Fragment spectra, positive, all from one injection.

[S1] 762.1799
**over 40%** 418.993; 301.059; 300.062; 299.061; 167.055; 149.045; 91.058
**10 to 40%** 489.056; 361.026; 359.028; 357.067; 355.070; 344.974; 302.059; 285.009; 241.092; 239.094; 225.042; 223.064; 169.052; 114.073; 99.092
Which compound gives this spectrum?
Fragments with one fitting formula: 149.045 C5H9O5+, 99.092 C5H11N2+. tR 748 s.

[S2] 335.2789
**over 40%** 89.060
**10 to 40%** 221.116; 195.123 [C8H19O5+]; 133.086; 119.086 [C9H11+]; 109.101 [C8H13+]; 95.086 [C7H11+]; 85.102 [C6H13+]
**up to 10%** 317.211; 236.119; 193.102; 187.111; 184.943; 182.944; 161.096; 151.096 [C6H15O4+]; 149.023; 133.065; 121.101 [C9H13+]; 107.086 [C8H11+]; 105.034; 81.070 [C6H9+]
Best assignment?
Likely formula C18H38O5 ([M+H]+, ion C18H39O5+). Likely class: Organooxygen compounds. (p = 0.81). tR 619 s.
Candidates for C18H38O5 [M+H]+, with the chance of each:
2-[2-[2-(2-decoxyethoxy)ethoxy]ethoxy]ethanol, CCCCCCCCCCOCCOCCOCCOCCO: 38%
not listed: 62%

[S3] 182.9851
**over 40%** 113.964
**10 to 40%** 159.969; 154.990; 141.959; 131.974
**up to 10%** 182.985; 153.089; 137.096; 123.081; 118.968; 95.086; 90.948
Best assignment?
Likely inorganic or metal-containing ion. (p = 0.80). tR 610 s.

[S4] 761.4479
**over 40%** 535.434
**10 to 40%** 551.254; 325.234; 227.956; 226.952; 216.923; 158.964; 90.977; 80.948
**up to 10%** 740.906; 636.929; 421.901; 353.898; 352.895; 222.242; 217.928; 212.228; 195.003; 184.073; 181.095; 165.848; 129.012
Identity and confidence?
The ion is C37H70NaO12S+. A better scan would help confirm this. tR 783 s.

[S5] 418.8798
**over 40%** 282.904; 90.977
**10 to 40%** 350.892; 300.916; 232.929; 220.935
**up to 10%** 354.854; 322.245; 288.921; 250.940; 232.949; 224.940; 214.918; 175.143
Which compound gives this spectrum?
Likely inorganic or metal-containing ion. (p = 0.80). tR 791 s.

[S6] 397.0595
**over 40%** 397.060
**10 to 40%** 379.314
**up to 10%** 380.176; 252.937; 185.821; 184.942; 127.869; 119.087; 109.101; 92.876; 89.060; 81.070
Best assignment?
Fragments with one fitting formula: 109.101 C8H13+, 89.060 C4H9O2+, 81.070 C6H9+. tR 604 s.

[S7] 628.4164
**over 40%** 628.416 [precursor]; 326.202; 325.198 [C16H30NaO5+]; 241.216 [C15H29O2+]
**10 to 40%** 357.068; 355.070; 301.059; 299.060; 227.201 [C14H27O2+]; 223.064 [C14H9NO2+•]; 91.058
**up to 10%** 373.099; 361.026; 356.071; 300.062; 287.006; 286.011; 285.009; 236.149 [C10H22NO5+]; 225.043; 133.086; 89.060
Best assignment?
Ion formula probably C35H59NNaO7+. This ion alone may not settle the call. (p = 0.66). tR 642 s.

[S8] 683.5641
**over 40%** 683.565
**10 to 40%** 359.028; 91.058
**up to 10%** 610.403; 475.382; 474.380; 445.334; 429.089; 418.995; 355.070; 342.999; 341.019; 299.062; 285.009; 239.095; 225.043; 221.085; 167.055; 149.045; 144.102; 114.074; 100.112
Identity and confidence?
Likely siloxane background ion. (p = 0.95). tR 776 s.

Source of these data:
Instrument: Q Exactive
Study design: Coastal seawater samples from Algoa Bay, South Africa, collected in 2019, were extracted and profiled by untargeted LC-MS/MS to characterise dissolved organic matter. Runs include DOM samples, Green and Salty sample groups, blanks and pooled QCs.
Run type: blank
Dataset: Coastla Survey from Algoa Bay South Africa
